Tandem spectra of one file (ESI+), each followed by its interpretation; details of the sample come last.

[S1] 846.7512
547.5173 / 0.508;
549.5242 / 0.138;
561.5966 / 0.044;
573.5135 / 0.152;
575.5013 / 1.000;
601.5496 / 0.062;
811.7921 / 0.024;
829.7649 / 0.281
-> C53H100NO6+; most likely C53H96O6 as [M+NH4]+. No structure assigned. RT 27.5 min.

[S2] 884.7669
339.2388 / 0.034;
561.5081 / 0.038;
563.5249 / 0.488;
575.5623 / 0.050;
585.5245 / 0.198 "C39H69O3+";
587.5452 / 0.388;
589.5582 / 0.203 "C42H71N+•";
597.5668 / 0.079;
599.5636 / 0.185 "C40H73NO2+•";
601.5381 / 0.231 "C36H73O6+";
603.5428 / 0.149;
611.6425 / 0.031;
613.5444 / 0.078;
615.5983 / 0.031;
625.5355 / 0.072 "C38H73O6+";
627.5703 / 0.032;
849.7687 / 0.083;
867.7226 / 1.000
-> Ion formula probably C56H102NO6+. RT 27.5 min.

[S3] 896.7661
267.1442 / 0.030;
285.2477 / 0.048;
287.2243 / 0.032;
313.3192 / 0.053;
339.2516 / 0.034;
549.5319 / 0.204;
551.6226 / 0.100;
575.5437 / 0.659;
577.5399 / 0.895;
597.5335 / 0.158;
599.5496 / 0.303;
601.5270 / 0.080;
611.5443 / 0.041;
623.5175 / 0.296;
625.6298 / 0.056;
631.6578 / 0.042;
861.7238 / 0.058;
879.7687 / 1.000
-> Ion formula C57H102NO6+; adduct and structure open. RT 27.5 min.

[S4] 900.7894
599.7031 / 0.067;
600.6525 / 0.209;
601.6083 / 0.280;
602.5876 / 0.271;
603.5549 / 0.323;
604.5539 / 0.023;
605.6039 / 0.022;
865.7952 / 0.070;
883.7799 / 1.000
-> Ion formula C57H104NO6+; adduct and structure open. What was isolated is the M+2 isotope of that ion. RT 27.5 min.

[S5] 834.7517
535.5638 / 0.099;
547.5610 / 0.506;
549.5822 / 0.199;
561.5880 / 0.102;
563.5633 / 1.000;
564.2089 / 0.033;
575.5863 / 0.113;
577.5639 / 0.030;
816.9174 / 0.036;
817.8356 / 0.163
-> Ion formula probably C52H100NO6+. RT 27.5 min.

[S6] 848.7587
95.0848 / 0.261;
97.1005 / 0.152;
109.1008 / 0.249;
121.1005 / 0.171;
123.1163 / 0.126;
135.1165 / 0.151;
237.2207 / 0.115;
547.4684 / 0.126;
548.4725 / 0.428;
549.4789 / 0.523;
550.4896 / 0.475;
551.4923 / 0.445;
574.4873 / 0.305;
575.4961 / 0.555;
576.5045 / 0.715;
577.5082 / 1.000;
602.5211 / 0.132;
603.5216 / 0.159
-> Ion formula probably C53H100NO6+. What was isolated is the M+2 isotope of that ion. RT 27.5 min.

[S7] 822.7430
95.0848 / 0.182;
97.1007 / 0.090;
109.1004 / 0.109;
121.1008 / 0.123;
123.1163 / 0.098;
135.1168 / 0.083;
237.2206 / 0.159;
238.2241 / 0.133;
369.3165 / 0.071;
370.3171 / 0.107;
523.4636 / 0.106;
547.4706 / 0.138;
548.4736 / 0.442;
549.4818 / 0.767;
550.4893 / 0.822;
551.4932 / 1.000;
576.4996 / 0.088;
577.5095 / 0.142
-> Ion formula probably C51H98NO6+. What was isolated is the M+2 isotope of that ion. RT 27.5 min.

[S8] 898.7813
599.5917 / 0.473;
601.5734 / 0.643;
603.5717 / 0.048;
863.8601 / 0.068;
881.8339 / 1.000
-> Ion formula probably C57H104NO6+. This scan alone may not settle the call. RT 27.6 min.

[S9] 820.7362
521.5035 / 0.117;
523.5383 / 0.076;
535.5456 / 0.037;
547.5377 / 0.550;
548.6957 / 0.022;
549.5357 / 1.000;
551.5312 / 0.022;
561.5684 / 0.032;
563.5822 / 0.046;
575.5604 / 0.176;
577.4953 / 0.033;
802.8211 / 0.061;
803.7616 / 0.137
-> Ion formula probably C51H98NO6+. This scan alone may not settle the call. RT 27.6 min.

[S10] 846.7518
313.3140 / 0.021;
547.5253 / 0.535;
549.5159 / 0.545;
550.2881 / 0.030;
551.5352 / 0.169;
561.6151 / 0.113;
563.6346 / 0.102;
573.5105 / 1.000 "C37H67NO3+•";
574.1631 / 0.047;
575.5598 / 0.990;
577.5511 / 0.236 "C38H73O3+";
587.5131 / 0.031;
589.6390 / 0.061;
601.5557 / 0.213 "C40H73O3+";
603.5992 / 0.077;
811.8051 / 0.122;
828.7594 / 0.085;
829.8210 / 0.671
-> Ion formula probably C53H100NO6+. RT 27.6 min.

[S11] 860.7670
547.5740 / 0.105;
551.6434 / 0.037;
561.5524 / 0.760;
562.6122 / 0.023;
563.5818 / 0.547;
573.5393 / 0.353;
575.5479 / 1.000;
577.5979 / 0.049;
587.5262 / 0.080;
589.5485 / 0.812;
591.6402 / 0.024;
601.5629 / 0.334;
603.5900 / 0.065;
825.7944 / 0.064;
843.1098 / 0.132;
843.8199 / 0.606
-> Ion formula probably C54H102NO6+. This scan alone may not settle the call. RT 27.6 min.

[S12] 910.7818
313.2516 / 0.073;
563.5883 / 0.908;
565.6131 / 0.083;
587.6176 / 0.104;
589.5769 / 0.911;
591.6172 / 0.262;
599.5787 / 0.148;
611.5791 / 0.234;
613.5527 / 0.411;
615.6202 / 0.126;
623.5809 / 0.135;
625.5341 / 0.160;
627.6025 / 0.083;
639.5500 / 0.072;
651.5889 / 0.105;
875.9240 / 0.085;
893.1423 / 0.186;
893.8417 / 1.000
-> Ion formula probably C58H104NO6+. RT 27.6 min.

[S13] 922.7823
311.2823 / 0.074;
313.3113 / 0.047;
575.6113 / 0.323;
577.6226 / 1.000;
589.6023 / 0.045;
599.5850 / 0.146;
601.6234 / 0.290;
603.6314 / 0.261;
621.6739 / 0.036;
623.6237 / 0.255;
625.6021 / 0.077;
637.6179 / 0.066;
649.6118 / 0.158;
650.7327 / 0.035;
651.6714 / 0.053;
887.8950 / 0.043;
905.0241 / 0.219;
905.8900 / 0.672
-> Ion formula probably C59H104NO6+. RT 27.7 min.

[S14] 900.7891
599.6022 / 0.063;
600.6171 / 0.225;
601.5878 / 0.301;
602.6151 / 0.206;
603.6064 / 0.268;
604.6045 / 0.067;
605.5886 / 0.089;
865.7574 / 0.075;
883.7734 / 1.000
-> Ion formula probably C57H104NO6+. What was isolated is the M+2 isotope of that ion. RT 27.7 min.

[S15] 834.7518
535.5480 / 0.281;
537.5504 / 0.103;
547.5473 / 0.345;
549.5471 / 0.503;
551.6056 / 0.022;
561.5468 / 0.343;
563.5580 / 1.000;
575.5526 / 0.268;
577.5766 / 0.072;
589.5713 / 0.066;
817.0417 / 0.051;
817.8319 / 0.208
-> Ion formula probably C52H100NO6+. This scan alone may not settle the call. RT 27.7 min.

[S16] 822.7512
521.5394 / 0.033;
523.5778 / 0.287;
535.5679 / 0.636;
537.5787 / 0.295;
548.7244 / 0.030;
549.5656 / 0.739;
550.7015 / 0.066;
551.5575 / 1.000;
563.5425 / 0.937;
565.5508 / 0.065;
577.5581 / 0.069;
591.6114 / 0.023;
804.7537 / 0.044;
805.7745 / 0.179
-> Ion formula probably C51H100NO6+. This scan alone may not settle the call. RT 27.7 min.

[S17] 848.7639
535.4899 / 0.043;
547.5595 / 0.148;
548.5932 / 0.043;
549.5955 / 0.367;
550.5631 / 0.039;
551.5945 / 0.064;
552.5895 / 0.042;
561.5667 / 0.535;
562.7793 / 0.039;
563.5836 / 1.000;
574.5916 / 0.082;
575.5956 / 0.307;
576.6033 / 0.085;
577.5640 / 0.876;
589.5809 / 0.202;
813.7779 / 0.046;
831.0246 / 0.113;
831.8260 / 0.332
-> Ion formula probably C53H102NO6+. This scan alone may not settle the call. RT 27.7 min.

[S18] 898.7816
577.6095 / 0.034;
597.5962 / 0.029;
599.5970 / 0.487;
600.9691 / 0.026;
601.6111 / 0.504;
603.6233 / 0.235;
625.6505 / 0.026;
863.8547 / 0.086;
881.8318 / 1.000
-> Ion formula probably C57H104NO6+. This scan alone may not settle the call. RT 27.7 min.

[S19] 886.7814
561.5298 / 0.024;
563.6398 / 0.044;
565.6998 / 0.021;
573.6279 / 0.048;
575.5838 / 0.039;
577.5442 / 0.124;
587.5741 / 0.497 "C40H75O2+";
589.5624 / 0.669;
591.5793 / 0.069;
599.5474 / 0.269;
601.5489 / 0.405;
603.5912 / 0.091;
613.5680 / 0.028;
615.5527 / 0.081 "C37H75O6+";
627.6550 / 0.052;
851.8344 / 0.092;
869.7571 / 1.000 "C56H101O6+"
-> Ion formula probably C56H104NO6+. RT 27.7 min.

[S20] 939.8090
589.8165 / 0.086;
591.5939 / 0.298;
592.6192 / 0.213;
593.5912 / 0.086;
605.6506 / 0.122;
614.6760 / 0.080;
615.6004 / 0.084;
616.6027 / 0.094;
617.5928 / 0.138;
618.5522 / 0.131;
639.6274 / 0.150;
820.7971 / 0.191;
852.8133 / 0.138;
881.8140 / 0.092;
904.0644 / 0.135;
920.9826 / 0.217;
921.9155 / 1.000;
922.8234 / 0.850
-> Ion formula probably C59H107N2O6+. Another ion of the same compound would help confirm this. RT 27.7 min.

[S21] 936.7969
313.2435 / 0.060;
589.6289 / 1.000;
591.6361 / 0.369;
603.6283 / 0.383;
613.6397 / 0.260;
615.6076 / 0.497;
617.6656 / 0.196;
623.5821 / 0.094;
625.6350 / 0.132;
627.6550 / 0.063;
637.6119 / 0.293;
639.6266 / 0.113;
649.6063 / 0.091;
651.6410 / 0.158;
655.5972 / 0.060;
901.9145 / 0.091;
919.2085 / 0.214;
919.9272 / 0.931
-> Ion formula probably C60H106NO6+. RT 27.7 min.

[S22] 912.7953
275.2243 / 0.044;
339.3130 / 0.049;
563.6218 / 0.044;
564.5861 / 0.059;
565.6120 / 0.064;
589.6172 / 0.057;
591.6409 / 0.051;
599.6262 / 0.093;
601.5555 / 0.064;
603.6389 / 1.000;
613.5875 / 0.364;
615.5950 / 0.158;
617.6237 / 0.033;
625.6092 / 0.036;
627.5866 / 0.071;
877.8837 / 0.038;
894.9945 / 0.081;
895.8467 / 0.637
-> Ion formula probably C58H106NO6+. This scan alone may not settle the call. RT 27.8 min.

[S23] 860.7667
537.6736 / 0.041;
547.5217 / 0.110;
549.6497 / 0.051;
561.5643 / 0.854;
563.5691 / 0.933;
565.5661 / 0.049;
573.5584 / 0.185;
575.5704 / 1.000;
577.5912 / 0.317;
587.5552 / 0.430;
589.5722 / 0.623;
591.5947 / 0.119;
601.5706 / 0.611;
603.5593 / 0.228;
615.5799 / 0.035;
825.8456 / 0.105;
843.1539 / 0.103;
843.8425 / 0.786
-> Ion formula probably C54H102NO6+. RT 27.8 min.

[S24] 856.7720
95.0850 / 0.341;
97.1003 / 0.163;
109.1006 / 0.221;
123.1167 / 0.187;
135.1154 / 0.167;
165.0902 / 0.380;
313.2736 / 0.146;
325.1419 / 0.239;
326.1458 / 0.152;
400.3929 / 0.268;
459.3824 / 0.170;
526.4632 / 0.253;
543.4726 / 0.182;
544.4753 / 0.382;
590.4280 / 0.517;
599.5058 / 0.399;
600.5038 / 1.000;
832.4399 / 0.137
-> Ion formula probably C55H102NO5+. This scan alone may not settle the call. RT 27.8 min.

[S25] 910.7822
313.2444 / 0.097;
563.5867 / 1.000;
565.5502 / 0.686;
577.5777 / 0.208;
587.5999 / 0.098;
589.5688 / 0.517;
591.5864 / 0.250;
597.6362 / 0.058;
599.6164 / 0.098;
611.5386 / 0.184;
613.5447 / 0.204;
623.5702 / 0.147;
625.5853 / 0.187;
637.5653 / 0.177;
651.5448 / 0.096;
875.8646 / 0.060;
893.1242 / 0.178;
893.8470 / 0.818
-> Ion formula probably C58H104NO6+. RT 27.8 min.

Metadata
Source given for the study: soil microbial community
Instrument: LTQ Orbitrap Velos Pro
Time: 0 min after wet-up
Treatment: dry soil, no rewetting
Material: arid grassland soil
Method: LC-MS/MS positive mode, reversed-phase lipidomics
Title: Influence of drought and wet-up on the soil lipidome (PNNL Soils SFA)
